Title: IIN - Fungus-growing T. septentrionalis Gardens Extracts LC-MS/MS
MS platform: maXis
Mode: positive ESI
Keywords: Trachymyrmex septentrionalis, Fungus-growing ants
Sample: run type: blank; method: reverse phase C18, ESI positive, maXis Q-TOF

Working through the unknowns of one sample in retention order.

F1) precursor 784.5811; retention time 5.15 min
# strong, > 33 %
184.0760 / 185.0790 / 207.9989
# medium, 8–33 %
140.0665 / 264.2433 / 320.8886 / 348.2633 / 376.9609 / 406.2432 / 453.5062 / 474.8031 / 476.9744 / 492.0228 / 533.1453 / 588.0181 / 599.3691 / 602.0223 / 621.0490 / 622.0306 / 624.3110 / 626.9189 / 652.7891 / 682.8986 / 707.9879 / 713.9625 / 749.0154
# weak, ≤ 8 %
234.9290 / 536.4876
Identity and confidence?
Probably PC 36:3, C44H82NO8P, as [M+H]+.

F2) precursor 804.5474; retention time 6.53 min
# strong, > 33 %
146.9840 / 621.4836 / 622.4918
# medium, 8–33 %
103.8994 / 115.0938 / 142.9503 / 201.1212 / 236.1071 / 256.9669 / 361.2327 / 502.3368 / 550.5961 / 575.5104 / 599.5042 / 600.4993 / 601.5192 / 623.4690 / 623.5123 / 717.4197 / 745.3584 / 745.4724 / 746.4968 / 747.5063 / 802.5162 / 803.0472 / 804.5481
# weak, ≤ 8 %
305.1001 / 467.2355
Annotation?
Tentative composition C44H80NNaO8P+.
Annotated peaks: 142.9503: C2HNaO4P+ | 146.9840: C4H4O4P+ | 236.1071: C16H14NO+ | 361.2327: C20H34NaO4+ | 550.5961: C37H76NO+ | 745.4724: C41H71NaO8P+ | 804.5481: C44H80NNaO8P+ (precursor)

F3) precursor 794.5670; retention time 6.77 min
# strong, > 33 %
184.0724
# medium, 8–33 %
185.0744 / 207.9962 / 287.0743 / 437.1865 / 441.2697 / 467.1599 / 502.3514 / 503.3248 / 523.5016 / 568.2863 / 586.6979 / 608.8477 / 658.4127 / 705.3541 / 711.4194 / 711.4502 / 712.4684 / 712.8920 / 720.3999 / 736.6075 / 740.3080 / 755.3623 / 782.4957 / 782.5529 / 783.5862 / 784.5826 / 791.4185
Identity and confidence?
Tentative composition C45H81NO8P+. Much of the strong signal is not assigned to this ion.

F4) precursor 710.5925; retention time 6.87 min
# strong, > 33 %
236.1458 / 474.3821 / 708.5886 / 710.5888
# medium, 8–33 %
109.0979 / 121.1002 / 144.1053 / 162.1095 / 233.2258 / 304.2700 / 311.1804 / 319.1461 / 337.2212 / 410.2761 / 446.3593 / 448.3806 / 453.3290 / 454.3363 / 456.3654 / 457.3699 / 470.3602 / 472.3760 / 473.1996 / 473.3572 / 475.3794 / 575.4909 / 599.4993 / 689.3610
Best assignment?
Tentative composition C42H80NO7+.

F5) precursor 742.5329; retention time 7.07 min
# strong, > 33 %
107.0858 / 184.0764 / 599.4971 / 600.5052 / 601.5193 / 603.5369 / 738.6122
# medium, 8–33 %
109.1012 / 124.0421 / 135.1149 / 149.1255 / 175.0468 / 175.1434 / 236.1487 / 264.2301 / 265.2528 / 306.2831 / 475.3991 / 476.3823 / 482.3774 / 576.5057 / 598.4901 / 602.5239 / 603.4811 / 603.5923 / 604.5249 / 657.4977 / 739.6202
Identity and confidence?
Tentative composition C41H77NO8P+.
Annotated peaks: 107.0858: C8H11+ | 109.1012: C8H13+ | 184.0764: C12H10NO+ | 236.1487: C10H22NO5+ | 264.2301: C17H30NO+ | 265.2528: C18H33O+ | 476.3823: C26H55NO4P+ | 482.3774: C28H53NO3P+ | 601.5193: C39H69O4+ | 603.5369: C39H71O4+

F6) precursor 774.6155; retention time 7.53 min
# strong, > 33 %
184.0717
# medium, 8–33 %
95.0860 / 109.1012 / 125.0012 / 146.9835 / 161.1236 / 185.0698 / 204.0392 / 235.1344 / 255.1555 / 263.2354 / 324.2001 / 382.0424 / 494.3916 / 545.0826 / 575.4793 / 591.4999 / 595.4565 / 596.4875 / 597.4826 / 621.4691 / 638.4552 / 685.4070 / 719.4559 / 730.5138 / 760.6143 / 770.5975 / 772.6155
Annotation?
Small ions: 109.1012 C8H13+, 95.0860 C7H11+.

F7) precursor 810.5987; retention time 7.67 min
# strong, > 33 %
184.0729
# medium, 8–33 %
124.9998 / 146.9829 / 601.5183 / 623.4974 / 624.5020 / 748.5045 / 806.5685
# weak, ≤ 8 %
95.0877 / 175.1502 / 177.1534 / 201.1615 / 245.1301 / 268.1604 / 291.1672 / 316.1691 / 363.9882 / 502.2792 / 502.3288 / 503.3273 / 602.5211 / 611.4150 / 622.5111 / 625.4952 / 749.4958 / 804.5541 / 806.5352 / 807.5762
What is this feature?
Ion C46H85NO8P+, likely [M+H]+ of C46H84NO8P; structure open. Likely class: Glycerophospholipids.
Annotated peaks: 124.9998: C2H6O4P+ | 146.9829: C4H4O4P+ | 184.0729: C5H15NO4P+ | 245.1301: C12H22O3P+ | 502.3288: C26H49NO6P+ | 601.5183: C39H69O4+ | 622.5111: C34H73NO6P+ | 623.4974: C34H72O7P+ | 625.4952: C37H70O5P+

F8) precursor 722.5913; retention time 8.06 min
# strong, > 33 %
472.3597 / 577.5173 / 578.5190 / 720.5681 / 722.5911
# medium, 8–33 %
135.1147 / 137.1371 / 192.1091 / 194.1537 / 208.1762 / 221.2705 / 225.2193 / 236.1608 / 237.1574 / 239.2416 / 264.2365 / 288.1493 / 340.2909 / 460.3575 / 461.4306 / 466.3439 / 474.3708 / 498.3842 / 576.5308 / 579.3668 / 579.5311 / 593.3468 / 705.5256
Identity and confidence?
Tentative composition C43H80NO7+.

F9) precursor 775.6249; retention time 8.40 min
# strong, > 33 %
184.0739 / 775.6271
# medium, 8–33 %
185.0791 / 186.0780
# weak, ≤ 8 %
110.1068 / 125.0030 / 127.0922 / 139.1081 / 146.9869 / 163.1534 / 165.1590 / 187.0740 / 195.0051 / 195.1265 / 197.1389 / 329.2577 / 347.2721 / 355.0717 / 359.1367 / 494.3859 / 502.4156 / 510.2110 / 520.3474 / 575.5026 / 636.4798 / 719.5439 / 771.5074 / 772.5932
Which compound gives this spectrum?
Probably SM 38:1;O3, C43H88N2O7P, as [M]+. A better scan would help confirm this.
Annotated peaks: 184.0739: C5H15NO4P+ | 775.6271: C43H88N2O7P+ (precursor)

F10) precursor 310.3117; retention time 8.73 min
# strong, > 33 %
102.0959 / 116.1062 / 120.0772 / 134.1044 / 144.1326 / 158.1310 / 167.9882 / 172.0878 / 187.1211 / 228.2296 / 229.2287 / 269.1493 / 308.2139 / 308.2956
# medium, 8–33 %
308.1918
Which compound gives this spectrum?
Tentative composition C20H40NO+. Possibly formed in the source. Much of the strong signal is not assigned to this ion.

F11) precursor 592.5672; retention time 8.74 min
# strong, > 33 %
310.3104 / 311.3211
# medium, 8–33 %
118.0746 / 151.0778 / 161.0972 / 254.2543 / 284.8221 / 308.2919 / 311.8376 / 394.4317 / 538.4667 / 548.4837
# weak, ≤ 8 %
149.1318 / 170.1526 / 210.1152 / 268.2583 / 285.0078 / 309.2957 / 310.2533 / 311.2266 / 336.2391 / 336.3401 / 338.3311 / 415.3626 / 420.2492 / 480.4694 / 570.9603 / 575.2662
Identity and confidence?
Tentative composition C38H74NO3+.
Annotated peaks: 149.1318: C11H17+ | 161.0972: C11H13O+ | 170.1526: C10H20NO+ | 308.2919: C20H38NO+ | 310.3104: C20H40NO+

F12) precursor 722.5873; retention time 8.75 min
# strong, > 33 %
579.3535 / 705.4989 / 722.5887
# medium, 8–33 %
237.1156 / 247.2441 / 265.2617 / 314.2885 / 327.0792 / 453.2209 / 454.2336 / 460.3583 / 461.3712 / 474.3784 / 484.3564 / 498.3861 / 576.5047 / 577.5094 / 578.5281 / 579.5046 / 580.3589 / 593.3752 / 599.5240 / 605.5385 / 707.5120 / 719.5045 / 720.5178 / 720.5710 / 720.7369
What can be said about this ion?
Tentative composition C43H80NO7+. A better scan would help confirm this.

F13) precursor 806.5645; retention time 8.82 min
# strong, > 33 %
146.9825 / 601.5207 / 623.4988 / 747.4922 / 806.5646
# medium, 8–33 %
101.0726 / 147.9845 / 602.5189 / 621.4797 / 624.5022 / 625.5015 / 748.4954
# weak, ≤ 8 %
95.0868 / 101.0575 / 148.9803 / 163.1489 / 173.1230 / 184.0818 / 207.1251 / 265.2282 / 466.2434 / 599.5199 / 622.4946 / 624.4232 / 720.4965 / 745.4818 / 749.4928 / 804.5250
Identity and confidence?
Tentative composition C44H82NNaO8P+.
Annotated peaks: 95.0868: C7H11+ | 146.9825: C2H5NaO4P+ | 163.1489: C12H19+ | 747.4922: C41H73NaO8P+ | 806.5646: C44H82NNaO8P+ (precursor)

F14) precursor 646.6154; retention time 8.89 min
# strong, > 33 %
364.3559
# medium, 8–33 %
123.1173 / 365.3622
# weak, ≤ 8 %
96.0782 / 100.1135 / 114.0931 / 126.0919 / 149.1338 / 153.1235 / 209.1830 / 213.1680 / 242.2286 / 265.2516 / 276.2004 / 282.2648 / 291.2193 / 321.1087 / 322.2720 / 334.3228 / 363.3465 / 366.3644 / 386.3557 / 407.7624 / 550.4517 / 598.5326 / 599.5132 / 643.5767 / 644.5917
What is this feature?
Small ions: 123.1173 C9H15+. Ranked ion formulas (unconfirmed): C42H80NO3+ 0.43.

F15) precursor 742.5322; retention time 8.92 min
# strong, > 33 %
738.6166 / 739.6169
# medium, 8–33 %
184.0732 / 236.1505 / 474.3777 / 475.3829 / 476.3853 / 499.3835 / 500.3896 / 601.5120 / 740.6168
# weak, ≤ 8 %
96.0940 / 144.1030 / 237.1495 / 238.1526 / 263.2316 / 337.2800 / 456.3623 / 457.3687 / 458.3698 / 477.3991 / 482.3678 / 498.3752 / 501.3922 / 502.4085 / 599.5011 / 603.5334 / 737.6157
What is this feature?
Tentative composition C41H77NO8P+. A better scan would help confirm this. Much of the strong signal is not assigned to this ion.

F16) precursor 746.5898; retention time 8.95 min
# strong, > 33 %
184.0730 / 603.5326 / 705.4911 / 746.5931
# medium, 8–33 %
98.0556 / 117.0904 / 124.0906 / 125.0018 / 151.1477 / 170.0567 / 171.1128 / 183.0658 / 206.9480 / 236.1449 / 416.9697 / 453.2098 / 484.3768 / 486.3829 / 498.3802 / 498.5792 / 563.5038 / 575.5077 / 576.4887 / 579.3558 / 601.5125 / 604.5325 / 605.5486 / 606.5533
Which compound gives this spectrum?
Small ions: 151.1477 C11H19+.

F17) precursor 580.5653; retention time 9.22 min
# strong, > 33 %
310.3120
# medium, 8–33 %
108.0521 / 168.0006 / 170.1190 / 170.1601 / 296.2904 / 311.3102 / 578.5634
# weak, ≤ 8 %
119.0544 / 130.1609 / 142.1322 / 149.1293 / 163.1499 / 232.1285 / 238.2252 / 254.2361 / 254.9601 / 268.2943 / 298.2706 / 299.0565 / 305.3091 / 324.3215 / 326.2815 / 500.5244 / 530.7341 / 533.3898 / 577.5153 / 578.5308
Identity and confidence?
Probably Cer 37:1;O2, C37H73NO3, as [M+H]+.
Annotated peaks: 310.3120: C20H40NO+

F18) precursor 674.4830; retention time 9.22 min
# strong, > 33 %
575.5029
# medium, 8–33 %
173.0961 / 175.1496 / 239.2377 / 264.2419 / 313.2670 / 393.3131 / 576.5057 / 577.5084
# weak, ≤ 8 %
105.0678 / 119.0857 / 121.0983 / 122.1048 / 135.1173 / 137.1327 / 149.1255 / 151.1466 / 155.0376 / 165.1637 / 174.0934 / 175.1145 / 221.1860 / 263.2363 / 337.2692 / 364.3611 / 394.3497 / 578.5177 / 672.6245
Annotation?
Probably PA 34:2, C37H69O8P, as [M+H]+. The selected precursor is its M+1 isotope peak.

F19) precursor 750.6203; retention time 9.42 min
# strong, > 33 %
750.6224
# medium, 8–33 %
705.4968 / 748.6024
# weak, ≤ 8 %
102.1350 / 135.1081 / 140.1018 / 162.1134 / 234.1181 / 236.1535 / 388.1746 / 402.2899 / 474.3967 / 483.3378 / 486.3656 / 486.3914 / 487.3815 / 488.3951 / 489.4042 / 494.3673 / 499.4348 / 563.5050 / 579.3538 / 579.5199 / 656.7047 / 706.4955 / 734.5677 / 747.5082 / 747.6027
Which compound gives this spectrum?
Tentative composition C45H84NO7+. A better scan would help confirm this.
